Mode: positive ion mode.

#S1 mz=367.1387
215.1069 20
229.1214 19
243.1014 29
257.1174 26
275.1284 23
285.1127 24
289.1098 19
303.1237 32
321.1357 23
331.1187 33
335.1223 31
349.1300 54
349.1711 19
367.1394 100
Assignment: Likely formula C18H22O8 ([M+H]+, ion C18H23O8+). It comes off at 246 s.
Peak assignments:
- 367.1394 C18H23O8+ (precursor)
- 331.1187 C18H19O6+ (loss of 2 H2O)
- 303.1237 C17H19O5+ (loss of CH2O2 + H2O)
- 285.1127 C17H17O4+ (loss of CH6O4)
- 275.1284 C16H19O4+ (loss of C2H4O4)
- 257.1174 C16H17O3+ (loss of C2H6O5)
- 243.1014 C15H15O3+ (loss of C3H8O5)
- 215.1069 C14H15O2+ (loss of C4H8O6)

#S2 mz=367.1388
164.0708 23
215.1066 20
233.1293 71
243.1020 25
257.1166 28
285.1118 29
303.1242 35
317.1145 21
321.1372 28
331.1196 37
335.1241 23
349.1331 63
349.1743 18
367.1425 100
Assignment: Likely formula C18H22O8 ([M+H]+, ion C18H23O8+). It comes off at 229 s.

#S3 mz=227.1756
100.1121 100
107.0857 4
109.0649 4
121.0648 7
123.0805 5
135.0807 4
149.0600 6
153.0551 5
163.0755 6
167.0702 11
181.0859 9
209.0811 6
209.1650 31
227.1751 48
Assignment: Ion formula probably C12H23N2O2+. It comes off at 213 s.
Peak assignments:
- 227.1751 C12H23N2O2+ (precursor)
- 209.1650 C12H21N2O+ (loss of H2O)
- 135.0807 C9H11O+ (loss of C3H12N2O)
- 123.0805 C8H11O+ (loss of C4H12N2O)
- 121.0648 C8H9O+ (loss of C4H14N2O)
- 109.0649 C7H9O+ (loss of C5H14N2O)
- 107.0857 C8H11+ (loss of C4H12N2O2)
- 100.1121 C6H14N+ (loss of C6H9NO2)

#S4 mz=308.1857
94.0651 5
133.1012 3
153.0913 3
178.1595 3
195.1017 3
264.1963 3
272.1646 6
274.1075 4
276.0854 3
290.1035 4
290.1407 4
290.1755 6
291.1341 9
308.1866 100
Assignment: Ion formula C17H26NO4+; adduct and structure open. It comes off at 198 s.
Peak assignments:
- 308.1866 C17H26NO4+ (precursor)
- 290.1755 C17H24NO3+ (loss of H2O)
- 272.1646 C17H22NO2+ (loss of 2 H2O)
- 264.1963 C16H26NO2+ (loss of CO2)
- 195.1017 C11H15O3+ (loss of C6H11NO)
- 178.1595 C12H20N+ (loss of C5H6O4)
- 153.0913 C9H13O2+ (loss of C8H13NO2)
- 133.1012 C10H13+ (loss of C7H13NO4)
- 94.0651 C6H8N+

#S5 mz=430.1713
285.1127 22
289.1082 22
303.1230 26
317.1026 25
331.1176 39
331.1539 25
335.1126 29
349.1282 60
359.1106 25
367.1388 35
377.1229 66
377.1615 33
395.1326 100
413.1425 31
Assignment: Likely formula C19H24O10 ([M+NH4]+, ion C19H28NO10+). It comes off at 249 s.
Peak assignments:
- 377.1229 C19H21O8+ (loss of 2 H2O + NH3)
- 367.1388 C18H23O8+ (loss of CH5NO2)
- 349.1282 C18H21O7+ (loss of CH7NO3)
- 335.1126 C17H19O7+ (loss of C2H9NO3)
- 331.1176 C18H19O6+ (loss of CH9NO4)
- 317.1026 C17H17O6+ (loss of C2H11NO4)
- 303.1230 C17H19O5+ (loss of C2H9NO5)
- 289.1082 C16H17O5+ (loss of C3H11NO5)
- 285.1127 C17H17O4+ (loss of C2H11NO6)

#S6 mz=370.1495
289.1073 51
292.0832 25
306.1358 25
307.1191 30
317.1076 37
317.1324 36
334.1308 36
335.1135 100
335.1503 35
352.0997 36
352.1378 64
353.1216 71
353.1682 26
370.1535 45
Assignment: Ion formula C17H24NO8+; adduct and structure open. It comes off at 212 s.

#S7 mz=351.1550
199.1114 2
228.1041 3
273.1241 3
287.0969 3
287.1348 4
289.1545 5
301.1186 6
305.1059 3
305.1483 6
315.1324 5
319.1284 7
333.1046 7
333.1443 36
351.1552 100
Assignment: Ion formula probably C17H23N2O6+. It comes off at 188 s.
Peak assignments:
- 351.1552 C17H23N2O6+ (precursor)
- 333.1443 C17H21N2O5+ (loss of H2O)
- 319.1284 C16H19N2O5+ (loss of CH4O)
- 301.1186 C16H17N2O4+ (loss of CH6O2)
- 289.1545 C16H21N2O3+ (loss of CH2O3)
- 273.1241 C15H17N2O3+ (loss of C2H6O3)
- 199.1114 C14H15O+ (loss of C3H8N2O5)

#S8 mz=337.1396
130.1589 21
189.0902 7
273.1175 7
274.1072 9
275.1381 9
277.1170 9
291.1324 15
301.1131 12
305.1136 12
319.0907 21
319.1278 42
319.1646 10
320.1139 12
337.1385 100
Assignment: Ion formula probably C16H21N2O6+. It comes off at 183 s.

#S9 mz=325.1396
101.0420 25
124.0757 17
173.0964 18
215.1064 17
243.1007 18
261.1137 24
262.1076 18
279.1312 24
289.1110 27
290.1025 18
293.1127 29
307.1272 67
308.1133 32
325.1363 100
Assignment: Ion formula C15H21N2O6+; adduct and structure open. It comes off at 201 s.
Peak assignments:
- 325.1363 C15H21N2O6+ (precursor)
- 308.1133 C15H18NO6+ (loss of NH3)
- 293.1127 C14H17N2O5+ (loss of CH4O)
- 290.1025 C15H16NO5+ (loss of H2O + NH3)
- 262.1076 C14H16NO4+ (loss of CH5NO2)
- 215.1064 C14H15O2+ (loss of CH6N2O4)
- 173.0964 C12H13O+ (loss of C3H8N2O5)
- 124.0757 C7H10NO+

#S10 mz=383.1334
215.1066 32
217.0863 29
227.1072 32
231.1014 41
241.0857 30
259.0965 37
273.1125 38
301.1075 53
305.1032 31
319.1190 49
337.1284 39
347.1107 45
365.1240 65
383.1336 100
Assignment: Probably not a sample metabolite as such: calcium adduct ion, CaC18H28O4Cl+. It comes off at 228 s.

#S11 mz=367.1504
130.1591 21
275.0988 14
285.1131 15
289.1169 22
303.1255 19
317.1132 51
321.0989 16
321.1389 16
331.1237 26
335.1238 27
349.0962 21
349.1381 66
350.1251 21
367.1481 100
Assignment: Ion formula probably C17H23N2O7+. A better scan would help confirm this. It comes off at 186 s.

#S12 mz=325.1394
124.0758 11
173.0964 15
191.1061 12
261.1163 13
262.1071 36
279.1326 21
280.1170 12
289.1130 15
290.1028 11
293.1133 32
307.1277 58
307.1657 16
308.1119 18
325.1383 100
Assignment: Ion formula C15H21N2O6+; adduct and structure open. It comes off at 189 s.
Peak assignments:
- 325.1383 C15H21N2O6+ (precursor)
- 293.1133 C14H17N2O5+ (loss of CH4O)
- 290.1028 C15H16NO5+ (loss of H2O + NH3)
- 262.1071 C14H16NO4+ (loss of CH5NO2)
- 191.1061 C12H15O2+ (loss of C3H6N2O4)
- 173.0964 C12H13O+ (loss of C3H8N2O5)
- 124.0758 C7H10NO+

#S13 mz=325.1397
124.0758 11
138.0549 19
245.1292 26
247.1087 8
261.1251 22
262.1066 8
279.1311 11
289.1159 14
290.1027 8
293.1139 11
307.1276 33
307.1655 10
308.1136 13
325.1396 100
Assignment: Ion formula C15H21N2O6+; adduct and structure open. It comes off at 195 s.
Peak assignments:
- 325.1396 C15H21N2O6+ (precursor)
- 308.1136 C15H18NO6+ (loss of NH3)
- 293.1139 C14H17N2O5+ (loss of CH4O)
- 290.1027 C15H16NO5+ (loss of H2O + NH3)
- 262.1066 C14H16NO4+ (loss of CH5NO2)
- 247.1087 C13H15N2O3+ (loss of C2H6O3)
- 245.1292 C14H17N2O2+ (loss of CH4O4)
- 138.0549 C7H8NO2+ (loss of C8H13NO4)
- 124.0758 C7H10NO+

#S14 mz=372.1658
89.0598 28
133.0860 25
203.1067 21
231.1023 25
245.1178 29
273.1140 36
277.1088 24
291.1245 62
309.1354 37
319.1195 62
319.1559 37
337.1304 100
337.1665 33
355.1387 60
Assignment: Ion formula C17H26NO8+; adduct and structure open. A better scan would help confirm this. It comes off at 261 s.

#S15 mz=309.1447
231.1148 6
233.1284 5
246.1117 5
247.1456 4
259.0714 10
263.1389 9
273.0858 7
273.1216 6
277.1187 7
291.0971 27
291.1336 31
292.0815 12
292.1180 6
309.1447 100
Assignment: Ion formula probably C15H21N2O5+. A better scan would help confirm this. It comes off at 185 s.

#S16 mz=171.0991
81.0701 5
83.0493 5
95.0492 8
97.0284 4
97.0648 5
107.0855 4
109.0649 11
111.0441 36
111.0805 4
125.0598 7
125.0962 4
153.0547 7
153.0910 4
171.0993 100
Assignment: Low-mass fragments fit 125.0598 C7H9O2+, 111.0441 C6H7O2+, 97.0648 C6H9O+, 97.0284 C5H5O2+, 95.0492 C6H7O+. No confident formula. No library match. It comes off at 191 s.

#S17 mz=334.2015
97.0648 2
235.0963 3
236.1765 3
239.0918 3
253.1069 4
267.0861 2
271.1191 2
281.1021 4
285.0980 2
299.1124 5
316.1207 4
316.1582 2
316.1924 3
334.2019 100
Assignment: Likely formula C19H27NO4 ([M+H]+, ion C19H28NO4+). A better scan would help confirm this. It comes off at 231 s.
Peak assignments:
- 334.2019 C19H28NO4+ (precursor)
- 236.1765 C15H24O2+•
- 235.0963 C13H15O4+ (loss of C6H13N)
- 97.0648 C6H9O+

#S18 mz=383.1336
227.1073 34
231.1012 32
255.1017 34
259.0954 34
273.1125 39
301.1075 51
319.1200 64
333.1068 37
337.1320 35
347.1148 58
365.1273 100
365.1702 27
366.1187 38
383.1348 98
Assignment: Likely formula C18H22O9 ([M+H]+, ion C18H23O9+). It comes off at 213 s.
Peak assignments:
- 383.1348 C18H23O9+ (precursor)
- 301.1075 C17H17O5+ (loss of CH6O4)
- 273.1125 C16H17O4+ (loss of C2H6O5)
- 255.1017 C16H15O3+ (loss of C2H8O6)
- 231.1012 C14H15O3+ (loss of C4H8O6)
- 227.1073 C15H15O2+ (loss of C3H8O7)

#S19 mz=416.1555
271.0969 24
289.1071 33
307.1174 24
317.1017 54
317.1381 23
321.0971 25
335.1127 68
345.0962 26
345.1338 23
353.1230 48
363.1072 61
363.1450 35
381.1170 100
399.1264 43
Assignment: Likely formula C18H22O10 ([M+NH4]+, ion C18H26NO10+). It comes off at 196 s.
Peak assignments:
- 363.1072 C18H19O8+ (loss of 2 H2O + NH3)
- 353.1230 C17H21O8+ (loss of CH5NO2)
- 345.0962 C18H17O7+ (loss of H9NO3)
- 335.1127 C17H19O7+ (loss of CH7NO3)
- 321.0971 C16H17O7+ (loss of C2H9NO3)
- 317.1017 C17H17O6+ (loss of CH9NO4)
- 307.1174 C16H19O6+ (loss of C2H7NO4)
- 289.1071 C16H17O5+ (loss of C2H9NO5)
- 271.0969 C16H15O4+ (loss of C2H11NO6)

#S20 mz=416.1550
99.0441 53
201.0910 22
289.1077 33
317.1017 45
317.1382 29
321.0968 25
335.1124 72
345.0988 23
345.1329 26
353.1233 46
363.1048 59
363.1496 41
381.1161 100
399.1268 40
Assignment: Likely formula C18H22O10 ([M+NH4]+, ion C18H26NO10+). It comes off at 210 s.
Peak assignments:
- 353.1233 C17H21O8+ (loss of CH5NO2)
- 335.1124 C17H19O7+ (loss of CH7NO3)
- 321.0968 C16H17O7+ (loss of C2H9NO3)
- 317.1017 C17H17O6+ (loss of CH9NO4)
- 289.1077 C16H17O5+ (loss of C2H9NO5)
- 201.0910 C13H13O2+
- 99.0441 C5H7O2+

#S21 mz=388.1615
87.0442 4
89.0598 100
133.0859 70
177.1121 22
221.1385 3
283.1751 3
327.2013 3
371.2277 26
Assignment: Likely formula C17H22O9 ([M+NH4]+, ion C17H26NO9+). It comes off at 216 s.
Peak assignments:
- 177.1121 C8H17O4+
- 133.0859 C6H13O3+
- 89.0598 C4H9O2+

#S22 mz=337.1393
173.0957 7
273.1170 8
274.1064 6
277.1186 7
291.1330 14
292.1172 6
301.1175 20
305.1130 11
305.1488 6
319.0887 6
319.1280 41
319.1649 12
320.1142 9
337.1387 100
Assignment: Ion formula C16H21N2O6+; adduct and structure open. It comes off at 189 s.

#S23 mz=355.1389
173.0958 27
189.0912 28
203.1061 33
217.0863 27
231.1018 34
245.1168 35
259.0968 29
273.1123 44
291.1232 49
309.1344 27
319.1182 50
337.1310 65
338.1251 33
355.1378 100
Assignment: Likely formula C17H22O8 ([M+H]+, ion C17H23O8+). It comes off at 238 s.
Peak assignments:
- 355.1378 C17H23O8+ (precursor)
- 319.1182 C17H19O6+ (loss of 2 H2O)
- 309.1344 C16H21O6+ (loss of CH2O2)
- 291.1232 C16H19O5+ (loss of CH2O2 + H2O)
- 273.1123 C16H17O4+ (loss of CH6O4)
- 259.0968 C15H15O4+ (loss of C2H8O4)
- 245.1168 C15H17O3+ (loss of C2H6O5)
- 231.1018 C14H15O3+ (loss of C3H8O5)
- 217.0863 C13H13O3+ (loss of C4H10O5)
- 203.1061 C13H15O2+ (loss of C4H8O6)
- 189.0912 C12H13O2+ (loss of C5H10O6)
- 173.0958 C12H13O+ (loss of C5H10O7)

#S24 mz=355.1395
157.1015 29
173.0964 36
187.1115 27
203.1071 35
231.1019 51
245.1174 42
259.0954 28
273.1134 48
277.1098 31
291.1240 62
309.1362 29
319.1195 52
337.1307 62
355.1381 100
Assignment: Likely formula C17H22O8 ([M+H]+, ion C17H23O8+). It comes off at 263 s.
Peak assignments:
- 355.1381 C17H23O8+ (precursor)
- 245.1174 C15H17O3+ (loss of C2H6O5)
- 231.1019 C14H15O3+ (loss of C3H8O5)
- 203.1071 C13H15O2+ (loss of C4H8O6)
- 187.1115 C13H15O+ (loss of C4H8O7)
- 173.0964 C12H13O+ (loss of C5H10O7)
- 157.1015 C12H13+ (loss of C5H10O8)

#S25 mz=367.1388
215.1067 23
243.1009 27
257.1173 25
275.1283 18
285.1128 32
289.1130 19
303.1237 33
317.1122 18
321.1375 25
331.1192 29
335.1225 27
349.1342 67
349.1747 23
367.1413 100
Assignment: Mass differences fit CH2O2 + H2O to 303.1237. No confident formula. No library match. It comes off at 237 s.

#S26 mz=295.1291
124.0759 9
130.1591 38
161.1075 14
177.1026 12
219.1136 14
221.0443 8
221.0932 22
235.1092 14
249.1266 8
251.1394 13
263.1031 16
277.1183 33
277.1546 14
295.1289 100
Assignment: Likely formula C14H18N2O5 ([M+H]+, ion C14H19N2O5+). It comes off at 186 s.
Peak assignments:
- 295.1289 C14H19N2O5+ (precursor)
- 277.1183 C14H17N2O4+ (loss of H2O)
- 263.1031 C13H15N2O4+ (loss of CH4O)
- 251.1394 C13H19N2O3+ (loss of CO2)
- 221.0932 C11H13N2O3+ (loss of C3H6O2)
- 221.0443 C11H9O5+ (loss of C3H10N2)
- 219.1136 C12H15N2O2+ (loss of C2H4O3)
- 177.1026 C10H13N2O+ (loss of C4H6O4)
- 161.1075 C10H13N2+ (loss of C4H6O5)
- 124.0759 C7H10NO+ (loss of C7H9NO4)

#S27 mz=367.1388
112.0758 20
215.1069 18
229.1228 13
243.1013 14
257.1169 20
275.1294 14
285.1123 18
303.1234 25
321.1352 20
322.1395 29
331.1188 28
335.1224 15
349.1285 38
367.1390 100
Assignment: Likely formula C18H22O8 ([M+H]+, ion C18H23O8+). It comes off at 262 s.
Peak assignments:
- 367.1390 C18H23O8+ (precursor)
- 349.1285 C18H21O7+ (loss of H2O)
- 331.1188 C18H19O6+ (loss of 2 H2O)
- 303.1234 C17H19O5+ (loss of CH2O2 + H2O)
- 285.1123 C17H17O4+ (loss of CH6O4)
- 257.1169 C16H17O3+ (loss of C2H6O5)
- 243.1013 C15H15O3+ (loss of C3H8O5)
- 229.1228 C15H17O2+ (loss of C3H6O6)
- 215.1069 C14H15O2+ (loss of C4H8O6)

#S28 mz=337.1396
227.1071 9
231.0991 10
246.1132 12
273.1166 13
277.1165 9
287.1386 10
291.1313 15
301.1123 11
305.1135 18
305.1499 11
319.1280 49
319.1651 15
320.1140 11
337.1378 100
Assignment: Likely formula C16H20N2O6 ([M+H]+, ion C16H21N2O6+). It comes off at 195 s.
Peak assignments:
- 337.1378 C16H21N2O6+ (precursor)
- 320.1140 C16H18NO6+ (loss of NH3)
- 305.1135 C15H17N2O5+ (loss of CH4O)
- 246.1132 C14H16NO3+ (loss of C2H5NO3)
- 227.1071 C15H15O2+ (loss of CH6N2O4)

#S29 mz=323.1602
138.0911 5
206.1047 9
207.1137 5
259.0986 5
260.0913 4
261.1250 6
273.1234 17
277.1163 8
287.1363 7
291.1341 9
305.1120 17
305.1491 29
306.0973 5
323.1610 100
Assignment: Ion formula probably C16H23N2O5+. It comes off at 195 s.
Peak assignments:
- 323.1610 C16H23N2O5+ (precursor)
- 305.1491 C16H21N2O4+ (loss of H2O)
- 291.1341 C15H19N2O4+ (loss of CH4O)
- 273.1234 C15H17N2O3+ (loss of CH6O2)
- 260.0913 C14H14NO4+ (loss of C2H9NO)
- 207.1137 C11H15N2O2+ (loss of C5H8O3)
- 206.1047 C11H14N2O2+•
- 138.0911 C8H12NO+ (loss of C8H11NO4)

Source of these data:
Source given for the study: environmental samples
Acquired on: Q Exactive
Extract: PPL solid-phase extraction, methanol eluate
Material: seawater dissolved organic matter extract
Setting: dark incubation experiment
Title: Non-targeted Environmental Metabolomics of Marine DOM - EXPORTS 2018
